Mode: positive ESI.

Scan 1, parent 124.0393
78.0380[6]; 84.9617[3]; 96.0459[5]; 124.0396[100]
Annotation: The ion is C6H6NO2+. A better scan would help confirm this. Eluted at 9.1 min.

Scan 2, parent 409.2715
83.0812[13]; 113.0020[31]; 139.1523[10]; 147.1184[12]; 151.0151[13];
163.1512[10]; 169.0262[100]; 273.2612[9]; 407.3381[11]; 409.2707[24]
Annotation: No formula scored well. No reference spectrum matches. Eluted at 9.2 min.

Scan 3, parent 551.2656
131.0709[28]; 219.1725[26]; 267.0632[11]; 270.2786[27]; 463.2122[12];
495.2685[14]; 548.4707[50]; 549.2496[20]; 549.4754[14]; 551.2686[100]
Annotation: By mass alone: 131.0709 C6H11O3+. No formula scored well. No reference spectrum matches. Eluted at 9.2 min.

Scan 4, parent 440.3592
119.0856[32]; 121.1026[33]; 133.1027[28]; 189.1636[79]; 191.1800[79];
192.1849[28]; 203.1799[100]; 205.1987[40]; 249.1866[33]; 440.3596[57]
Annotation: By mass alone: 119.0856 C9H11+. No formula scored well. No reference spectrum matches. Eluted at 9.3 min.

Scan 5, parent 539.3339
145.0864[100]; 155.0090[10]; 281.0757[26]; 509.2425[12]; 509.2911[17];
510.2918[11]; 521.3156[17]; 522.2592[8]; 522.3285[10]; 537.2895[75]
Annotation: The ion is C26H52O9P+. A better scan would help confirm this. Eluted at 9.3 min.

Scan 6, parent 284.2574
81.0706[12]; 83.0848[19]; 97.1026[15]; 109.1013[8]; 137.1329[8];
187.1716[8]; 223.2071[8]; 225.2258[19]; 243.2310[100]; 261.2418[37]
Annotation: Tentative composition C17H34NO2+. Estimated probability 0.88. Eluted at 9.3 min.
Peak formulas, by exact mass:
  m/z 81.0706 C6H9+
  m/z 83.0848 C6H11+
  m/z 109.1013 C8H13+ loss of C9H21NO2
  m/z 137.1329 C10H17+ loss of C7H17NO2
  m/z 223.2071 C15H27O+ loss of C2H7NO
  m/z 243.2310 C15H31O2+ loss of C2H3N

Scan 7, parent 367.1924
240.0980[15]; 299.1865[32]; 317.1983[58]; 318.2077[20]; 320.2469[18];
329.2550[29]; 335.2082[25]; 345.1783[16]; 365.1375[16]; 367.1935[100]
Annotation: No formula scored well. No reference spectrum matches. Eluted at 9.4 min.

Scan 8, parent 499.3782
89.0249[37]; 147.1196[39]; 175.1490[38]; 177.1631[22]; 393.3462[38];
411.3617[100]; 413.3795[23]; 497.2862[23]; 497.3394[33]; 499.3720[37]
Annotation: Tentative composition C32H51O4+. Much of the strong signal is not assigned to this ion. Eluted at 9.4 min.

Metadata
Organism: Mus musculus
MS platform: maXis
Study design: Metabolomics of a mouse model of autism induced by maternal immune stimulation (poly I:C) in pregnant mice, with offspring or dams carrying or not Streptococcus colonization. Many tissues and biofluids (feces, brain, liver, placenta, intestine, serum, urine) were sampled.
Run details: material: cecum
Dataset: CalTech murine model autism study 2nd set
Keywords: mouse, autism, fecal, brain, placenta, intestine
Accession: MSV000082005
